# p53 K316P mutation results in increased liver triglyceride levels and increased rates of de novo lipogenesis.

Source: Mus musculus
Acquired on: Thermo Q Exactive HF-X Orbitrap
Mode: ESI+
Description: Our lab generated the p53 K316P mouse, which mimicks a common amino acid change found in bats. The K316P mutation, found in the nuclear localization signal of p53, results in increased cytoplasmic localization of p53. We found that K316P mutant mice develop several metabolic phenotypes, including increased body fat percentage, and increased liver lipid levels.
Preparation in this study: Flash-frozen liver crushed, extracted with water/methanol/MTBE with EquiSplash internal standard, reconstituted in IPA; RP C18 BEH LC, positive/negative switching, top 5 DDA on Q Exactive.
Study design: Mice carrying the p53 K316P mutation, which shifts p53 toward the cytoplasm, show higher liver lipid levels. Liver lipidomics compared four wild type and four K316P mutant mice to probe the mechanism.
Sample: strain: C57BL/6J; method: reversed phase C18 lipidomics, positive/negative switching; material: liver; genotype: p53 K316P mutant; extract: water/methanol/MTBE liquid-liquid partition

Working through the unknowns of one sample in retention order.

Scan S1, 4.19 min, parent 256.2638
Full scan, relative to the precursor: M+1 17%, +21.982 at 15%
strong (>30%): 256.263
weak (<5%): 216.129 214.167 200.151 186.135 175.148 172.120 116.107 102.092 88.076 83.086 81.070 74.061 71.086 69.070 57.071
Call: Likely Palmitamide, CCCCCCCCCCCCCCCC(N)=O or a close isomer (C16H33NO, [M+H]+). Likely class: Fatty Acyls. Estimated probability 0.82.
Peaks: m/z 256.263 precursor | m/z 116.107 C6H14NO+ loss of C10H20 | m/z 102.092 C5H12NO+ loss of C11H22 | m/z 88.076 C4H10NO+ loss of C12H24 | m/z 83.086 C6H11+ loss of C10H23NO | m/z 81.070 C6H9+ loss of C10H25NO | m/z 74.061 C3H8NO+ loss of C13H26 | m/z 71.086 C5H11+ loss of C11H23NO | m/z 69.070 C5H9+ loss of C11H25NO | m/z 57.071 C4H9+ loss of C12H25NO
Chance of each structure for C16H33NO [M+H]+: Palmitamide, CCCCCCCCCCCCCCCC(N)=O: 0.82 | something else: 0.18

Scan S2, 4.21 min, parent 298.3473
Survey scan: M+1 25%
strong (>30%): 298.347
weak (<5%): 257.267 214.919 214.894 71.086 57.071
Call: Tentative composition C20H44N+.

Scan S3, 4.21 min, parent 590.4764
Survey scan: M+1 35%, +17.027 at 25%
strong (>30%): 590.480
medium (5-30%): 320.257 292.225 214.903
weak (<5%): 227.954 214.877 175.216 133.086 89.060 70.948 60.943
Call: Small ions: 133.086 C6H13O3+, 89.060 C4H9O2+. No formula scored well. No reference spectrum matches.

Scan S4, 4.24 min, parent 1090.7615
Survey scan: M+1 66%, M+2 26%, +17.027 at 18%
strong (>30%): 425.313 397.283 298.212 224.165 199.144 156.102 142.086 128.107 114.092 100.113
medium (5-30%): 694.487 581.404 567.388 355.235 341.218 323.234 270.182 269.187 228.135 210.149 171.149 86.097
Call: Likely formula C55H99N11O11 ([M+H]+, ion C55H100N11O11+). Estimated probability 0.78.
Peaks: m/z 323.234 C18H31N2O3+ | m/z 298.212 C13H26N6O2+• | m/z 270.182 C13H24N3O3+ | m/z 269.187 C14H25N2O3+ | m/z 228.135 C10H18N3O3+ | m/z 224.165 C13H22NO2+ | m/z 210.149 C12H20NO2+ | m/z 199.144 C10H19N2O2+ | m/z 171.149 C9H19N2O+ | m/z 156.102 C8H14NO2+ | m/z 142.086 C7H12NO2+ | m/z 128.107 C7H14NO+ | m/z 114.092 C6H12NO+ | m/z 100.113 C6H14N+ | m/z 86.097 C5H12N+
Chance of each structure for C55H99N11O11 [M+H]+: CCC1NC(=O)CN(C)C(=O)C(C(C)C)N(C)C(=O)C(CC(C)C)N(C)C(=O)C(CC(C)C)N(C)C(=O)C(C)NC(=O)C(C)NC(=O)C(CC(C)C)N(C)C(=O)C(C(C)C)NC(=O)C(CC(C)C)N(C)C(=O)CN(C)C1=O: 0.17 | something else: 0.83

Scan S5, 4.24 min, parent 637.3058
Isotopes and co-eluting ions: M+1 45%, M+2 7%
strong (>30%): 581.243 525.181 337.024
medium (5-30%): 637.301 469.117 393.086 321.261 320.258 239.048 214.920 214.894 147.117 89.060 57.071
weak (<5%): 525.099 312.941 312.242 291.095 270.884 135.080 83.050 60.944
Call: Tentatively CC(C)(C)c1ccc(OP2(=O)OCC3(CO2)COP(=O)(Oc2ccc(C(C)(C)C)cc2C(C)(C)C)OC3)c(C(C)(C)C)c1 (C33H50O8P2, [M+H]+). Estimated probability 0.64.
Peaks: m/z 637.301 precursor | m/z 581.243 C29H43O8P2+ loss of C4H8 | m/z 525.181 C25H35O8P2+ loss of C8H16 | m/z 469.117 C21H27O8P2+ loss of C12H24 | m/z 337.024 C11H15O8P2+ | m/z 239.048 C11H12O4P+ | m/z 147.117 C11H15+ | m/z 83.050 C5H7O+ | m/z 57.071 C4H9+
Chance of each structure for C33H50O8P2 [M+H]+: CC(C)(C)c1ccc(OP2(=O)OCC3(CO2)COP(=O)(Oc2ccc(C(C)(C)C)cc2C(C)(C)C)OC3)c(C(C)(C)C)c1: 0.64 | something else: 0.36

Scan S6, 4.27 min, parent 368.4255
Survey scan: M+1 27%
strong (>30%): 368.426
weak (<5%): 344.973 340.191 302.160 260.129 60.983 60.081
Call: Tentative composition C25H54N+. A better scan would help confirm this.

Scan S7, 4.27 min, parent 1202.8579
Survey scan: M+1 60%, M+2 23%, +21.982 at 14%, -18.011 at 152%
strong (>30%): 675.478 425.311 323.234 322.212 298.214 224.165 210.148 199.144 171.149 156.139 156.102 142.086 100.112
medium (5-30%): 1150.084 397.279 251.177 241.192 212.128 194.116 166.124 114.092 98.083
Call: Small ions: 166.124 C10H16NO+, 156.139 C9H18NO+, 114.092 C6H12NO+, 100.112 C6H14N+. No formula scored well. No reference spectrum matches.

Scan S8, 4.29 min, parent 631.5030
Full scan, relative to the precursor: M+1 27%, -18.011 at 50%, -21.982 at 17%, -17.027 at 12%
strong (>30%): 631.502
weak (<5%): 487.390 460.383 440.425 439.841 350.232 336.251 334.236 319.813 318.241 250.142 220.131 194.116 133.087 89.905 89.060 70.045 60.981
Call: Tentative composition C36H68N2NaO5+. A better scan would help confirm this. Estimated probability 0.69.
Peaks: m/z 631.502 precursor | m/z 487.390 C28H52N2NaO3+ loss of C8H16O2 | m/z 350.232 C18H33NNaO4+ | m/z 336.251 C18H35NNaO3+ | m/z 334.236 C18H33NNaO3+ | m/z 318.241 C18H33NNaO2+ | m/z 250.142 C12H21NNaO3+ | m/z 220.131 C11H19NNaO2+ | m/z 194.116 C9H17NNaO2+

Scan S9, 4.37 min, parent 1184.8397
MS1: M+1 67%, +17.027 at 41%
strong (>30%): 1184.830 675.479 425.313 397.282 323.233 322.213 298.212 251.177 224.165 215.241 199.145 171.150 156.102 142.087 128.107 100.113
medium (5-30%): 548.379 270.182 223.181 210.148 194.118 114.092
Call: [M+H]+ of C62H109N11O11; a weak lead is CC=CCC(C)C=C1C(=O)NC(CC)C(=O)N(C)CC(=O)N(C)C(CC(C)C)C(=O)NC(C(C)C)C(=O)N(C)C(CC(C)C)C(=O)NC(C)C(=O)NC(C)C(=O)N(C)C(CC(C)C)C(=O)N(C)C(CC(C)C)C(=O)N(C)C(C(C)C)C(=O)N1C or something close to it. Estimated probability 0.52.
Peaks: m/z 1184.830 precursor | m/z 675.479 C31H63N8O8+ | m/z 323.233 C18H31N2O3+ | m/z 298.212 C11H24N9O+ | m/z 270.182 C13H24N3O3+ | m/z 251.177 C14H23N2O2+ | m/z 224.165 C13H22NO2+ | m/z 223.181 C13H23N2O+ | m/z 210.148 C10H18N4O+• | m/z 199.145 C10H19N2O2+ | m/z 194.118 C11H16NO2+ | m/z 171.150 C9H19N2O+ | m/z 156.102 C8H14NO2+ | m/z 142.087 C7H12NO2+ | m/z 128.107 C7H14NO+ | m/z 114.092 C6H12NO+ | m/z 100.113 C6H14N+
Chance of each structure: CC=CCC(C)C=C1C(=O)NC(CC)C(=O)N(C)CC(=O)N(C)C(CC(C)C)C(=O)NC(C(C)C)C(=O)N(C)C(CC(C)C)C(=O)NC(C)C(=O)NC(C)C(=O)N(C)C(CC(C)C)C(=O)N(C)C(CC(C)C)C(=O)N(C)C(C(C)C)C(=O)N1C as [M+H]+: 0.21 | CC=CCC(C)C1CC(C)C2C(=O)N(C)C1C(=O)NC(CC)C(=O)N(C)CC(=O)N(C)C(CC(C)C)C(=O)NC(C(C)C)C(=O)N(C)C(CC(C)C)C(=O)NC(C)C(=O)NC(C)C(=O)N(C)C(CC(C)C)C(=O)N(C)C(CC(C)C)C(=O)N2C as [M+H]+: 0.05 | Isocyclosporin A, CC=CCC(C)C1OC(=O)C(C(C)C)N(C)C(=O)C(CC(C)C)N(C)C(=O)C(CC(C)C)N(C)C(=O)C(C)NC(=O)C(C)NC(=O)C(CC(C)C)N(C)C(=O)C(C(C)C)NC(=O)C(CC(C)C)N(C)C(=O)CN(C)C(=O)C(CC)NC(=O)C1NC as [M+H-H2O]+: 0.03 | something else: 0.71

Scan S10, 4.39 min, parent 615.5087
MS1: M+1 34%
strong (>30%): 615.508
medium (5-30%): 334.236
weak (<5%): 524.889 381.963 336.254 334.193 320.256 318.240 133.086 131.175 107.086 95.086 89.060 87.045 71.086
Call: Tentative composition C36H68N2NaO4+. Estimated probability 0.65.
Peaks: m/z 615.508 precursor | m/z 334.236 C18H33NNaO3+ | m/z 320.256 C18H35NNaO2+ | m/z 107.086 C8H11+ | m/z 95.086 C7H11+ | m/z 87.045 C4H7O2+ | m/z 71.086 C5H11+
Chance of each structure for C36H68N2O4 [M+Na]+: CCCCCCCCC=CCCCCCCCC(=O)NOONC(=O)CCCCCCCC=CCCCCCCCC (in silico): 0.16 | something else: 0.84

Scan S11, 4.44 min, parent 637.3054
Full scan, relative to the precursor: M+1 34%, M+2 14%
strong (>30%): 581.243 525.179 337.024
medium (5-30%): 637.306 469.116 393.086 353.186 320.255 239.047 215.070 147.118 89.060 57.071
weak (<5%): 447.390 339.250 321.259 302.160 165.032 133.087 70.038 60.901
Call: Tentatively CC(C)(C)c1ccc(OP2(=O)OCC3(CO2)COP(=O)(Oc2ccc(C(C)(C)C)cc2C(C)(C)C)OC3)c(C(C)(C)C)c1 (C33H50O8P2, [M+H]+). Estimated probability 0.63.
Peaks: m/z 637.306 precursor | m/z 581.243 C29H43O8P2+ loss of C4H8 | m/z 393.086 C15H23O8P2+ | m/z 337.024 C11H15O8P2+ | m/z 239.047 C11H12O4P+ | m/z 147.118 C11H15+ | m/z 57.071 C4H9+
Chance of each structure for C33H50O8P2 [M+H]+: CC(C)(C)c1ccc(OP2(=O)OCC3(CO2)COP(=O)(Oc2ccc(C(C)(C)C)cc2C(C)(C)C)OC3)c(C(C)(C)C)c1: 0.63 | something else: 0.37

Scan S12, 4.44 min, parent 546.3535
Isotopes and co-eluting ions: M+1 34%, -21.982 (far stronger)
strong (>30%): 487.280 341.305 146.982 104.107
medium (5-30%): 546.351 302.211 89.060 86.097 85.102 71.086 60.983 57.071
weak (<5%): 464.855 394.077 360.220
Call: Likely formula C26H54NO7P ([M+Na]+, ion C26H54NNaO7P+). Likely class: Glycerophospholipids. Estimated probability 0.96.
Peaks: m/z 546.351 precursor | m/z 487.280 C23H45NaO7P+ loss of C3H9N | m/z 341.305 C21H41O3+ | m/z 146.982 C2H5NaO4P+ | m/z 104.107 C5H14NO+ | m/z 86.097 C5H12N+ | m/z 85.102 C6H13+ | m/z 71.086 C5H11+ | m/z 57.071 C4H9+

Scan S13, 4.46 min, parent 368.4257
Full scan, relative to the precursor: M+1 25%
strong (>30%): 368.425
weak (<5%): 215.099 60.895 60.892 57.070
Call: Tentative composition C25H54N+.

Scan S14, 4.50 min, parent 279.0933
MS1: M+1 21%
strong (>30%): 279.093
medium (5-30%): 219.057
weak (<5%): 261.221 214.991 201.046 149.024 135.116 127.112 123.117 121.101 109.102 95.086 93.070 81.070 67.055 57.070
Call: Ion formula C18H16OP+; adduct and structure open.

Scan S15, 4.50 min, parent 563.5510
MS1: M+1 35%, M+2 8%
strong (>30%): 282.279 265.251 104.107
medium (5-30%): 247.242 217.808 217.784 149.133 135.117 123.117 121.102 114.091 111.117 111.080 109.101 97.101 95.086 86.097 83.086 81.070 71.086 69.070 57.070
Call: Tentative composition C36H71N2O2+. Estimated probability 0.72.
Peaks: m/z 282.279 C18H36NO+ | m/z 149.133 C11H17+ | m/z 135.117 C10H15+ | m/z 123.117 C9H15+ | m/z 121.102 C9H13+ | m/z 114.091 C6H12NO+ | m/z 111.117 C8H15+ | m/z 111.080 C7H11O+ | m/z 109.101 C8H13+ | m/z 104.107 C5H14NO+ | m/z 97.101 C7H13+ | m/z 95.086 C7H11+ | m/z 86.097 C5H12N+ | m/z 83.086 C6H11+ | m/z 81.070 C6H9+ | m/z 71.086 C5H11+ | m/z 69.070 C5H9+ | m/z 57.070 C4H9+

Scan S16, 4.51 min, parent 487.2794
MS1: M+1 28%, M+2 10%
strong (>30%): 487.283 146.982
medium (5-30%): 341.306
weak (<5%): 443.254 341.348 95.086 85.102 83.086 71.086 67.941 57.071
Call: Likely formula C23H45O7P ([M+Na]+, ion C23H45NaO7P+). Likely class: Glycerophospholipids. Estimated probability 0.89.
Peaks: m/z 487.283 precursor | m/z 443.254 C21H41NaO6P+ loss of C2H4O | m/z 341.306 C21H41O3+ loss of C2H4NaO4P | m/z 146.982 C2H5NaO4P+ | m/z 95.086 C7H11+ | m/z 85.102 C6H13+ | m/z 71.086 C5H11+ | m/z 57.071 C4H9+
Chance of each structure for C23H45O7P [M+Na]+: CCCCCCCCCCCCCCCCCC(=O)OCC(O)COP1(=O)OCCO1 (in silico): 0.19 | something else: 0.81

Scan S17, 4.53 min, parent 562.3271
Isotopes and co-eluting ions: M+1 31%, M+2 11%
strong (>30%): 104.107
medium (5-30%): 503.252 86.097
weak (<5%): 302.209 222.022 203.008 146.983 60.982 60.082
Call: Tentatively the lipid LPC 18:0 (C26H54NO7P, [M+K]+). Estimated probability 0.56.
Peaks: m/z 104.107 C5H14NO+ | m/z 86.097 C5H12N+

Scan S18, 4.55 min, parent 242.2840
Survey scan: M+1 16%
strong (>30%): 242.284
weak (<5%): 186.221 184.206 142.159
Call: Likely Tetrabutylammonium, CCCC[N+](CCCC)(CCCC)CCCC or a close isomer (C16H36N, [M]+). Likely class: Organonitrogen compounds. Estimated probability 0.88.
Peaks: m/z 242.284 precursor | m/z 186.221 C12H28N+ loss of C4H8 | m/z 184.206 C12H26N+ loss of C4H10 | m/z 142.159 C9H20N+ loss of C7H16
Chance of each structure for C16H36N [M]+: Tetrabutylammonium, CCCC[N+](CCCC)(CCCC)CCCC: 0.48 | something else: 0.52

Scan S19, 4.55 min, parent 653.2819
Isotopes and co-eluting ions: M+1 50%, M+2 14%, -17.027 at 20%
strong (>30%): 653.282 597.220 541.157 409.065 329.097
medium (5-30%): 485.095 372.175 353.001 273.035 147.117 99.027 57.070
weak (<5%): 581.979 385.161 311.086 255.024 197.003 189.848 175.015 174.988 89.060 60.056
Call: Precursor loses C4H8 to 597.220. Small ions: 147.117 C11H15+, 57.070 C4H9+. No formula scored well. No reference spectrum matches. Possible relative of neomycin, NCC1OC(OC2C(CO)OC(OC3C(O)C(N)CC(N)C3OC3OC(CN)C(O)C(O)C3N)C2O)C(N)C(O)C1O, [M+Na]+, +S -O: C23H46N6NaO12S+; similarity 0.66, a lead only.

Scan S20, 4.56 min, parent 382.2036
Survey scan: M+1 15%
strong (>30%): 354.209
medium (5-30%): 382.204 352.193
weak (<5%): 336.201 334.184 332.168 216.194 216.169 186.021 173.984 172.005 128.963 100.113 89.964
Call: Precursor loses CO to 354.209, CH2O to 352.193. No formula scored well. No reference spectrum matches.

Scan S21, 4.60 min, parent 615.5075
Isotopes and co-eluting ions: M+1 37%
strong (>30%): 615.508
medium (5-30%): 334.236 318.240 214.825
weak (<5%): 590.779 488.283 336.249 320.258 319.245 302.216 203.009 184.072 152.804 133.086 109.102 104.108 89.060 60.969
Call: Tentative composition C36H68N2NaO4+. Estimated probability 0.65.
Peaks: m/z 615.508 precursor | m/z 334.236 C18H33NNaO3+ | m/z 320.258 C18H35NNaO2+ | m/z 109.102 C8H13+ | m/z 104.108 C5H14NO+
Chance of each structure for C36H68N2O4 [M+Na]+: CCCCCCCCC=CCCCCCCCC(=O)NOONC(=O)CCCCCCCC=CCCCCCCCC (in silico): 0.16 | something else: 0.84

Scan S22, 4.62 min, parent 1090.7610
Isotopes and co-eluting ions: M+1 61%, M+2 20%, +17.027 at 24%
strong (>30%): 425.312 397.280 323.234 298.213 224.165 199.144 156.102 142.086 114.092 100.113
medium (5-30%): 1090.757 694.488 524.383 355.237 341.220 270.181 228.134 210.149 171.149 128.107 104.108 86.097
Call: Likely formula C55H99N11O11 ([M+H]+, ion C55H100N11O11+). Estimated probability 0.78.
Peaks: m/z 1090.757 precursor | m/z 355.237 C18H27N8+ | m/z 323.234 C18H31N2O3+ | m/z 298.213 C15H28N3O3+ | m/z 270.181 C11H22N6O2+• | m/z 228.134 C8H16N6O2+• | m/z 224.165 C13H22NO2+ | m/z 210.149 C12H20NO2+ | m/z 199.144 C10H19N2O2+ | m/z 171.149 C9H19N2O+ | m/z 156.102 C8H14NO2+ | m/z 142.086 C7H12NO2+ | m/z 128.107 C7H14NO+ | m/z 114.092 C6H12NO+ | m/z 104.108 C5H14NO+ | m/z 100.113 C6H14N+ | m/z 86.097 C5H12N+
Chance of each structure for C55H99N11O11 [M+H]+: CCC1NC(=O)CN(C)C(=O)C(C(C)C)N(C)C(=O)C(CC(C)C)N(C)C(=O)C(CC(C)C)N(C)C(=O)C(C)NC(=O)C(C)NC(=O)C(CC(C)C)N(C)C(=O)C(C(C)C)NC(=O)C(CC(C)C)N(C)C(=O)CN(C)C1=O: 0.17 | something else: 0.83
